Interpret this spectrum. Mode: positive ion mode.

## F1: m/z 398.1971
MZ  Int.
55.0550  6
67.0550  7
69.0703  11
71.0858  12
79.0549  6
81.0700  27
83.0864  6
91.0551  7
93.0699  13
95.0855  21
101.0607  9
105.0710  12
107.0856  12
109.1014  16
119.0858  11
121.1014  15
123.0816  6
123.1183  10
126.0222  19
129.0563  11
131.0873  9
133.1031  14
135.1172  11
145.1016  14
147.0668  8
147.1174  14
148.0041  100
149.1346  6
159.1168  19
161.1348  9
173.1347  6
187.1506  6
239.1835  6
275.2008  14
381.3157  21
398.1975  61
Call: Low-mass fragments fit 159.1168 C12H15+, 147.1174 C11H15+, 145.1016 C11H13+, 135.1172 C10H15+, 123.0816 C8H11O+, 121.1014 C9H13+, 119.0858 C9H11+, 109.1014 C8H13+, 107.0856 C8H11+, 105.0710 C8H9+, 101.0607 C5H9O2+, 95.0855 C7H11+, 93.0699 C7H9+, 91.0551 C7H7+, 83.0864 C6H11+, 81.0700 C6H9+, 79.0549 C6H7+, 71.0858 C5H11+, 69.0703 C5H9+, 67.0550 C5H7+, 55.0550 C4H7+. Elutes at 4.5 min.

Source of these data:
Sample origin: Mus musculus
Instrument: Q-Exactive
Preparation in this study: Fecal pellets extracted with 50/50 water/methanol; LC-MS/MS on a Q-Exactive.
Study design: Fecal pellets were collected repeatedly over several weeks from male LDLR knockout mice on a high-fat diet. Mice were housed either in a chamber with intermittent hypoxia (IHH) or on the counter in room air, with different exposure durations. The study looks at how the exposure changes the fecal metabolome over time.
Run details: material: feces; latitude and longitude as deposited: 32.84 N, 117.26 W; dose: 8 weeks; time: collection 2; setting: On counter; genotype: LDLR knockout; treatment: room air control; cage: 3; medium: high-fat diet; extract: 50/50 water/methanol
Dataset: Mouse Fecal Metabolites
